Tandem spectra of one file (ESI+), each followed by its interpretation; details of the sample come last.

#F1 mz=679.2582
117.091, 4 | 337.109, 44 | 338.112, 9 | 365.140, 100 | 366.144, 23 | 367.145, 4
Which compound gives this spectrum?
Candidate ion formulas, none certain: C33H43O15+ (score 0.44, explains 91%); C40H39O10+ (score 0.08, explains 91%). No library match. Elutes at 9.1 min.

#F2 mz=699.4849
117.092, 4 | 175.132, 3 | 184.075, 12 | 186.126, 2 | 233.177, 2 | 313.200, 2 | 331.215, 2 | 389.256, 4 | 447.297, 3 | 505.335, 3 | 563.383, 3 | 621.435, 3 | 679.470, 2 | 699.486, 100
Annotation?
Losses from the precursor: C6H6 to 621.435. No formula scored well. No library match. Elutes at 9.1 min.

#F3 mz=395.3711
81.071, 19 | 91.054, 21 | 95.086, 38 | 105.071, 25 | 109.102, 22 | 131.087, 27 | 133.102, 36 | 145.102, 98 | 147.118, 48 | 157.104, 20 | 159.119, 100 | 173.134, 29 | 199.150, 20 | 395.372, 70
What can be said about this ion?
Ion formula probably C29H47+. Likely class: Steroids and steroid derivatives. Elutes at 9.3 min.
Peak assignments: 81.071 = C6H9+ | 91.054 = C7H7+ | 95.086 = C7H11+ | 105.071 = C8H9+ | 109.102 = C8H13+ | 131.087 = C10H11+ | 133.102 = C10H13+ | 145.102 = C11H13+ | 147.118 = C11H15+ | 159.119 = C12H15+ | 173.134 = C13H17+ | 199.150 = C15H19+ (C14H28 lost) | 395.372 = precursor
Possible structures (probability): Ikshusterol, CCC(CCC(C)C1CCC2C3C(O)C=C4CC(O)CCC4(C)C3CCC12C)C(C)C as [M+H-2H2O]+, p=19% | Stigmast-4-ene-3,6-diol, CCC(CCC(C)C1CCC2C3CC(O)C4=CC(O)CCC4(C)C3CCC12C)C(C)C as [M+H-2H2O]+, p=4% | CCC(CCC(C)C1CCC2C3C=CC4=CC=CCC4(C)C3CCC12C)C(C)C as [M+H]+, p=4% | other, p=73%

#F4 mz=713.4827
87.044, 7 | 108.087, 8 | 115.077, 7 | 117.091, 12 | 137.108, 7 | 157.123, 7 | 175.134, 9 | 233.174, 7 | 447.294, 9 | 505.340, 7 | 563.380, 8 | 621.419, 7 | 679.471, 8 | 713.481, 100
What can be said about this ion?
Low-mass fragments fit 87.044 C4H7O2+. No formula scored well. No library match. Elutes at 9.4 min.

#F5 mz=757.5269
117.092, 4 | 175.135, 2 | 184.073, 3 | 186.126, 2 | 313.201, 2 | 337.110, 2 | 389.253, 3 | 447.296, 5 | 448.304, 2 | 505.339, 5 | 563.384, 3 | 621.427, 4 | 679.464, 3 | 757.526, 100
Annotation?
Ion formula probably C42H75N2NaO6P+. This ion alone may not settle the call. Elutes at 9.4 min.
Peak assignments: 117.092 = C6H13O2+ | 757.526 = precursor

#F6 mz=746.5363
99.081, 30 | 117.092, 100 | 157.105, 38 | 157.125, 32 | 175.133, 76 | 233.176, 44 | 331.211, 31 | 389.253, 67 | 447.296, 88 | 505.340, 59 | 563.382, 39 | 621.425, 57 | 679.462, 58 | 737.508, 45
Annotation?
Candidate ion formulas, none certain: C40H76NO11+ (score 0.09, explains 82%). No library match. Elutes at 9.4 min.

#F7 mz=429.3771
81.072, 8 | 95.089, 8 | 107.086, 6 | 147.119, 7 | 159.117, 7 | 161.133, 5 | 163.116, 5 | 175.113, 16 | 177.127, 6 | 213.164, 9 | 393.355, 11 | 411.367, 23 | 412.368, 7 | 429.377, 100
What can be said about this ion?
Ion C29H49O2+, likely [M+H]+ of C29H48O2; structure open. A better scan would help confirm this. Elutes at 9.4 min.
Peak assignments: 107.086 = C8H11+ | 147.119 = C11H15+ | 159.117 = C12H15+ | 161.133 = C12H17+ | 175.113 = C12H15O+ | 177.127 = C12H17O+ | 213.164 = C16H21+ | 393.355 = C29H45+ (2 H2O lost) | 411.367 = C29H47O+ (H2O lost) | 429.377 = precursor
Possible structures for C29H48O2 [M+H]+ (probability): CCC(CCC(C)C1CCC2C3C(=O)C=C4CC(O)CCC4(C)C3CCC12C)C(C)C, p=27% | CCC(CCC(C)C1CCC2C3C(C=O)=C4CC(O)CCC4(C)C3CCC12C)C(C)C, p=8% | Stigmastane-3,6-dione, CCC(CCC(C)C1CCC2C3CC(=O)C4CC(=O)CCC4(C)C3CCC12C)C(C)C, p=4% | CCC(CCC(C)C1CCC2C3C(=O)C(=O)C4CCCCC4(C)C3CCC12C)C(C)C, p=3% | other, p=58%

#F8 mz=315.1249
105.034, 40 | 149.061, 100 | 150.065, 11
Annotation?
Likely Diethylene glycol dibenzoate, O=C(OCCOCCOC(=O)c1ccccc1)c1ccccc1 or a close isomer (C18H18O5, [M+H]+). Elutes at 9.5 min.
Peak assignments: 105.034 = C7H5O+ | 149.061 = C9H9O2+ (C9H10O3 lost)
Possible structures for C18H18O5 [M+H]+ (probability): Diethylene glycol dibenzoate, O=C(OCCOCCOC(=O)c1ccccc1)c1ccccc1, p=45% | other, p=55%

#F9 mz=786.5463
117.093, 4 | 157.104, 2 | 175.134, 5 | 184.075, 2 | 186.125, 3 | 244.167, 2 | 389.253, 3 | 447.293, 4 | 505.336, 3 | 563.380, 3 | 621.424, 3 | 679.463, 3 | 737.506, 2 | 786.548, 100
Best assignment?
Likely the lipid PC O-36:6 (C44H78NO7P, [M+Na]+). This ion alone may not settle the call. Elutes at 9.6 min.
Peak assignments: 117.093 = C6H13O2+ | 175.134 = C9H19O3+ | 186.125 = C11H17NNa+ | 244.167 = C14H23NNaO+ | 786.548 = precursor

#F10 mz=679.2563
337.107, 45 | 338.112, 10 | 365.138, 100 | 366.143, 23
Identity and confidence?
Candidate ion formulas, none certain: C31H44NaO15+ (score 0.09, explains 100%). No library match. Elutes at 9.7 min.

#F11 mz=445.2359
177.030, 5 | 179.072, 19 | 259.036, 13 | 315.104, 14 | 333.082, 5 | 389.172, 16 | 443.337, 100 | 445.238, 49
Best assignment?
Ion formula probably C20H39NaO7P+. A better scan would help confirm this. Elutes at 9.9 min.

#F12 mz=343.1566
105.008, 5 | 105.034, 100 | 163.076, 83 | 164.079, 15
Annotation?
[M+H]+ of C20H22O5; best candidate, uncertain: Di(propylene glycol) dibenzoate, CC(COCC(C)OC(=O)c1ccccc1)OC(=O)c1ccccc1. Elutes at 10.0 min.
Peak assignments: 105.034 = C7H5O+ | 163.076 = C10H11O2+ (C10H12O3 lost)
Possible structures for C20H22O5 [M+H]+ (probability): Di(propylene glycol) dibenzoate, CC(COCC(C)OC(=O)c1ccccc1)OC(=O)c1ccccc1, p=61% | 2-(2-benzoyloxypropoxy)propyl benzoate, CC(COC(=O)c1ccccc1)OCC(C)OC(=O)c1ccccc1, p=11% | 3-(3-benzoyloxypropoxy)propyl benzoate, O=C(OCCCOCCCOC(=O)c1ccccc1)c1ccccc1, p=10% | 2-(1-benzoyloxypropan-2-yloxy)propyl benzoate, CC(COC(=O)c1ccccc1)OC(C)COC(=O)c1ccccc1, p=9% | other, p=9%

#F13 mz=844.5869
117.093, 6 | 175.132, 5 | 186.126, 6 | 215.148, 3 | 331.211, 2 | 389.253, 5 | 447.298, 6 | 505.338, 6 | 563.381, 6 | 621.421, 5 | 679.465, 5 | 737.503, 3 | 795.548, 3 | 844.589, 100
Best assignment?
No formula scored well. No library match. Elutes at 10.0 min.

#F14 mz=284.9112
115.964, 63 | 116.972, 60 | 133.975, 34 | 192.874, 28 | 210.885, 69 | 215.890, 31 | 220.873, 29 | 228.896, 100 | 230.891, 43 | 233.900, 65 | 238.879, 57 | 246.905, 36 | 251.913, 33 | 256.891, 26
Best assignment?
Likely inorganic or metal-containing ion. Elutes at 10.3 min.

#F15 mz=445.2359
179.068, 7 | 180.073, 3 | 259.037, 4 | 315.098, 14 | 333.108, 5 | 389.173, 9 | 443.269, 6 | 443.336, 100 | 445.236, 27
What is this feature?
Ion formula probably C20H39NaO7P+. A better scan would help confirm this. Much of the strong signal is not assigned to this ion. Elutes at 10.5 min.

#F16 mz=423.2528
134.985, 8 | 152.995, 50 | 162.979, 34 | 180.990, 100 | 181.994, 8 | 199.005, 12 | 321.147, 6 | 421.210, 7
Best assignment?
[M+H]+ of C20H39O7P; best candidate, uncertain: dibutyl 2-dibutoxyphosphorylbutanedioate, CCCCOC(=O)CC(C(=O)OCCCC)P(=O)(OCCCC)OCCCC. A better scan would help confirm this. Elutes at 10.8 min.
Peak assignments: 134.985 = C3H4O4P+ | 152.995 = C3H6O5P+ | 162.979 = C4H4O5P+ | 180.990 = C4H6O6P+ | 321.147 = C14H26O6P+ (C6H14O lost)
Possible structures for C20H39O7P [M+H]+ (probability): dibutyl 2-dibutoxyphosphorylbutanedioate, CCCCOC(=O)CC(C(=O)OCCCC)P(=O)(OCCCC)OCCCC, p=55% | other, p=45%

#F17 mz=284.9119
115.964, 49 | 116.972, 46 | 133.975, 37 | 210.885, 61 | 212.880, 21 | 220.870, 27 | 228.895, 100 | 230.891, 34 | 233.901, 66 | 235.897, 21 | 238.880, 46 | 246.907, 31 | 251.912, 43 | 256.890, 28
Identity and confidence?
Likely inorganic or metal-containing ion. Elutes at 10.9 min.

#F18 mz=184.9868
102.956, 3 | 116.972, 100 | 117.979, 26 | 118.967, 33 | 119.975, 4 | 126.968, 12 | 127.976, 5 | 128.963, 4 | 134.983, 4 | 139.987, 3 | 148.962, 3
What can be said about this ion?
Likely inorganic or metal-containing ion. Elutes at 11.0 min.

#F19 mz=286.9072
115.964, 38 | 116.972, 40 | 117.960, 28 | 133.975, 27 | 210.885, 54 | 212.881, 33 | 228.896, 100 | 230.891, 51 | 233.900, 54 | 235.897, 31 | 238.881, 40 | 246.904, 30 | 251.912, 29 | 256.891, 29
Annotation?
Likely inorganic or metal-containing ion. Elutes at 11.1 min.

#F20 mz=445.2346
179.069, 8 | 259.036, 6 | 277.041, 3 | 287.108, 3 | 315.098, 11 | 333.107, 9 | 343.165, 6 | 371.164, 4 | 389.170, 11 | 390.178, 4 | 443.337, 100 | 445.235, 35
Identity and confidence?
Ion formula probably C20H39NaO7P+. Much of the strong signal is not assigned to this ion. Elutes at 11.1 min.

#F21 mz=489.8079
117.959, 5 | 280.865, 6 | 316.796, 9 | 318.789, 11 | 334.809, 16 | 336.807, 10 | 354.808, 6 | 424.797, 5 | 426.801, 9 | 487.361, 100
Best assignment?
Likely inorganic or metal-containing ion. Elutes at 11.1 min.

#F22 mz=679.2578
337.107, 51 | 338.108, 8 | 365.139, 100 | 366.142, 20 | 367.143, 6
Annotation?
Candidate ion formulas, none certain: C33H43O15+ (score 0.37, explains 88%); C31H44NaO15+ (score 0.13, explains 88%). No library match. Elutes at 11.3 min.

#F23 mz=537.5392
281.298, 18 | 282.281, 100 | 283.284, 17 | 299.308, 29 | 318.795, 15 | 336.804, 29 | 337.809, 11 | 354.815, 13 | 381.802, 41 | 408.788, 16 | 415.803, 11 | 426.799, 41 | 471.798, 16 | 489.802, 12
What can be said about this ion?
Tentatively N-[2-(hexadecanoylamino)ethyl]hexadecanamide, CCCCCCCCCCCCCCCC(=O)NCCNC(=O)CCCCCCCCCCCCCCC or a related isomer (C34H68N2O2, [M+H]+). Much of the strong signal is not assigned to this ion. Elutes at 11.3 min.

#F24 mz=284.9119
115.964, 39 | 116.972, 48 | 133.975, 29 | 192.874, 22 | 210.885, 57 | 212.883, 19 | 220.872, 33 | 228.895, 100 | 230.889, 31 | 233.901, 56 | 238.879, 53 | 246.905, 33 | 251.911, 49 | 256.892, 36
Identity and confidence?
Likely inorganic or metal-containing ion. Elutes at 11.4 min.

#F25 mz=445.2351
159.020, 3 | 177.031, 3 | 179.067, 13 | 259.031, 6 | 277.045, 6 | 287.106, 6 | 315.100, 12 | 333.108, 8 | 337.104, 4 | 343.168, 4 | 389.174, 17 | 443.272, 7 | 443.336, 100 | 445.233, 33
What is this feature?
Ion formula probably C20H39NaO7P+. Elutes at 11.6 min.

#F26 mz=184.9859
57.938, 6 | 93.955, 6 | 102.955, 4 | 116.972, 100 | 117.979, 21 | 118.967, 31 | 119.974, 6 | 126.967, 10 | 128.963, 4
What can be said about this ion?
Likely inorganic or metal-containing ion. Elutes at 11.7 min.

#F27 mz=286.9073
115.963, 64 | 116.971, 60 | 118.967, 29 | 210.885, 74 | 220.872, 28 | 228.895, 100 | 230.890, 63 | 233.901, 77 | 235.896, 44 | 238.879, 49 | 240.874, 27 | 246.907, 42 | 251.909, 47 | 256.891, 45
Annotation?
Likely inorganic or metal-containing ion. Elutes at 11.7 min.

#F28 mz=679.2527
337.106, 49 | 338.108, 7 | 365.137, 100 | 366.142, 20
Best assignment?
Candidate ion formulas, none certain: C40H39O10+ (score 0.16, explains 100%). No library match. Elutes at 11.9 min.

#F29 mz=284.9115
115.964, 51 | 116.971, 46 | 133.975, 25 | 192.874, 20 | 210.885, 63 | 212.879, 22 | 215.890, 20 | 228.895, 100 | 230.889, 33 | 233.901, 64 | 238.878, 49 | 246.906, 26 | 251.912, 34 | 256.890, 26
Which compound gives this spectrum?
Likely inorganic or metal-containing ion. Elutes at 12.0 min.

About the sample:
Source: Homo sapiens
MS platform: maXis
Preparation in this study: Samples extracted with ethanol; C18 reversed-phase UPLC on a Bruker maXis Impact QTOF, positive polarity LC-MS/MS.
Method: C18 RP-UPLC maXis Impact positive mode
Clinical group: healthy late preterm infant
Material: oral cavity swab
Accession: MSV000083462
